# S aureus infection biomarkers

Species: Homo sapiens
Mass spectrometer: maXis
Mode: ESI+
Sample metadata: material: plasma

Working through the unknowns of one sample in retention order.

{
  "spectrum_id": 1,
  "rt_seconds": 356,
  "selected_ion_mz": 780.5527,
  "data": [[120.079, 6], [146.982, 37, "C2H5NaO4P+"], [184.073, 100], [502.329, 6], [575.502, 7], [597.485, 14], [598.486, 17], [721.483, 13, "C39H71NaO8P+ loss of C3H9N"], [722.489, 7], [780.556, 12, "precursor"]]
}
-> Best ion formula, uncertain: C42H80NNaO8P+.

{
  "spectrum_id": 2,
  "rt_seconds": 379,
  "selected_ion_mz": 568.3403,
  "data": [[104.106, 15, "C5H14NO+"], [124.998, 3], [146.982, 2], [184.073, 100], [185.076, 5], [258.115, 2], [507.248, 7], [508.250, 3], [550.334, 2], [568.339, 11, "precursor"]]
}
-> Probably LPC 22:6, C30H50NO7P, as [M+H]+.

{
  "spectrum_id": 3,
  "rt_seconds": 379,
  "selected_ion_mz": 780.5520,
  "data": [[146.982, 40, "C2H5NaO4P+"], [184.073, 100], [465.240, 4], [575.508, 11], [576.506, 8], [597.488, 32], [598.499, 11], [721.479, 22, "C39H71NaO8P+ loss of C3H9N"], [722.487, 7], [780.555, 12, "precursor"]]
}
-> Best ion formula, uncertain: C42H80NNaO8P+.

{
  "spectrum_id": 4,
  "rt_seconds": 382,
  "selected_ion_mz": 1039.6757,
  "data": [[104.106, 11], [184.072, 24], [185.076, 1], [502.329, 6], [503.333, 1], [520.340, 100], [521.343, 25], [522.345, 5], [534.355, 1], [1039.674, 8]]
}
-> Best ion formula, uncertain: C52H101N2O14P2+. Much of the strong signal is not assigned to this ion.

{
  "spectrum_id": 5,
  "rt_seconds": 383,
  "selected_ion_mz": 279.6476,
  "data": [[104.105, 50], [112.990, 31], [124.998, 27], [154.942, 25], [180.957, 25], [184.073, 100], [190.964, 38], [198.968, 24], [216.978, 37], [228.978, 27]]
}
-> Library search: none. Formula: undetermined.

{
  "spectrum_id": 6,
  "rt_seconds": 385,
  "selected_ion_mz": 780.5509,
  "data": [[146.982, 60, "C2H5NaO4P+"], [184.073, 100], [502.334, 7], [575.505, 19], [576.506, 6], [597.487, 27], [598.491, 7], [721.481, 15, "C39H71NaO8P+ loss of C3H9N"], [722.489, 13], [780.552, 27, "precursor"]]
}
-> Best ion formula, uncertain: C42H80NNaO8P+.

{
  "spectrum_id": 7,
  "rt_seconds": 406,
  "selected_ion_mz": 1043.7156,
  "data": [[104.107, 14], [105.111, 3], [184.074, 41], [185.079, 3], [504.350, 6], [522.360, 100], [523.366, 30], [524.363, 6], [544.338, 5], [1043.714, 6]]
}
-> The ion is C52H105N2O14P2+. Much of the strong signal is not assigned to this ion.

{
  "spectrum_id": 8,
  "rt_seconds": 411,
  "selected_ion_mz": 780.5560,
  "data": [[146.982, 37], [184.074, 100], [478.330, 7], [502.330, 5], [575.506, 12], [597.487, 25], [598.490, 9], [721.481, 18, "C39H71NaO8P+ loss of C3H9N"], [722.484, 8], [780.556, 17, "precursor"]]
}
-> Best ion formula, uncertain: C42H80NNaO8P+. Likely class: Glycerophospholipids.

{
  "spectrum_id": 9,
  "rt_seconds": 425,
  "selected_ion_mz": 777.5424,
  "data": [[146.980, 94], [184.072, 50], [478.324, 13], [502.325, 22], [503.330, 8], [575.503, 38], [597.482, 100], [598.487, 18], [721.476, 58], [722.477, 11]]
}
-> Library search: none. Formula: undetermined. Mass differences fit C4H8 to 721.476, C6H12O6 to 597.482.

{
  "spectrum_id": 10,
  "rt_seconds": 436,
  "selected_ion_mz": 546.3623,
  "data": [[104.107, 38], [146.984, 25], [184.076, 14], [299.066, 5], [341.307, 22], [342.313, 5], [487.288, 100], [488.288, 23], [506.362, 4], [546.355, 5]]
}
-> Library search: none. Formula: undetermined. Mass differences fit C3H9N to 487.288. Low-mass fragments fit 104.107 C5H14NO+.

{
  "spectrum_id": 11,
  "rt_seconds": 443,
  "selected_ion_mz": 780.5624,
  "data": [[146.982, 46, "C4H4O4P+"], [184.074, 100], [478.340, 5], [575.512, 13], [576.511, 5], [597.495, 27], [598.498, 10], [721.486, 16, "C41H70O8P+ loss of C3H9N"], [722.494, 9], [780.571, 18]]
}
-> A weak lead: PC 36:5, C44H78NO8P, [M+H]+.

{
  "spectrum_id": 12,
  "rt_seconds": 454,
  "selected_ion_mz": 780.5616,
  "data": [[146.983, 79, "C4H4O4P+"], [184.075, 100, "C12H10NO+"], [465.244, 5], [575.510, 26], [576.515, 10], [597.493, 52], [598.497, 23], [721.486, 34, "C41H70O8P+ loss of C3H9N"], [722.495, 16], [780.562, 34]]
}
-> A weak lead: PC 36:5, C44H78NO8P, [M+H]+.

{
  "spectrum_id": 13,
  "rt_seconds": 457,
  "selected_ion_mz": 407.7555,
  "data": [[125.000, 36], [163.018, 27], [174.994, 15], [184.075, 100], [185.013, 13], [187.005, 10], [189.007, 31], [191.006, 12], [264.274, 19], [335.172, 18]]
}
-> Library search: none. Formula: undetermined.

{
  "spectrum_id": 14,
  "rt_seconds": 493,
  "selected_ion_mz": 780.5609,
  "data": [[146.983, 52, "C4H4O4P+"], [184.075, 100, "C12H10NO+"], [575.510, 17], [597.492, 39], [598.495, 15], [599.502, 7, "C39H67O4+ loss of C5H12NO4P"], [721.487, 27], [722.488, 12], [723.499, 8, "C41H72O8P+ loss of C3H7N"], [780.559, 30, "precursor"]]
}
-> A weak lead: PC 36:5, C44H78NO8P, [M+H]+.

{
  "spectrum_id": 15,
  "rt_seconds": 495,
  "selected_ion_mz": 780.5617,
  "data": [[146.983, 41], [184.075, 100, "C12H10NO+"], [575.510, 12], [576.514, 4], [597.494, 25], [598.496, 9], [599.508, 5], [721.487, 15], [722.490, 7], [780.562, 15]]
}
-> Best ion formula, uncertain: C42H80NNaO8P+. Likely class: Glycerophospholipids.
